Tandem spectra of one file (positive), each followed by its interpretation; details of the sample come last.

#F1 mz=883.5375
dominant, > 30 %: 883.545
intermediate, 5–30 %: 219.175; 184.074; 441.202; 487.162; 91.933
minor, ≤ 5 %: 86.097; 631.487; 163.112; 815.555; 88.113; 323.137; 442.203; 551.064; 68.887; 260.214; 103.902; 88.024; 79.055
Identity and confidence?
By mass alone: 88.113 C5H14N+, 86.097 C5H12N+, 79.055 C6H7+. RT 5.6 min.

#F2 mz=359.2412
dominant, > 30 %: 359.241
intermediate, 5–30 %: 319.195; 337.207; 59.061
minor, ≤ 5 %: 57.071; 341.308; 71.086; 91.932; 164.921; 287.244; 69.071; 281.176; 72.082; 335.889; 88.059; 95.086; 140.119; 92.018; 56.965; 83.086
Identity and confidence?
The ion is C17H36NaO6+. Another ion of the same compound would help confirm this. RT 5.6 min.

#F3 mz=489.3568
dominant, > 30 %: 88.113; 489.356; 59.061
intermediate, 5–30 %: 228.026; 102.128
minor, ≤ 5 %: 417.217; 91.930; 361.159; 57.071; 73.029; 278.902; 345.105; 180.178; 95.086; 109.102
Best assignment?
Ion formula probably C28H50NaO5+. Another ion of the same compound would help confirm this. Some main peaks are unassigned, so the spectrum may be mixed. RT 5.6 min.

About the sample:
Species: Homo sapiens
MS platform: Q-Exactive
Preparation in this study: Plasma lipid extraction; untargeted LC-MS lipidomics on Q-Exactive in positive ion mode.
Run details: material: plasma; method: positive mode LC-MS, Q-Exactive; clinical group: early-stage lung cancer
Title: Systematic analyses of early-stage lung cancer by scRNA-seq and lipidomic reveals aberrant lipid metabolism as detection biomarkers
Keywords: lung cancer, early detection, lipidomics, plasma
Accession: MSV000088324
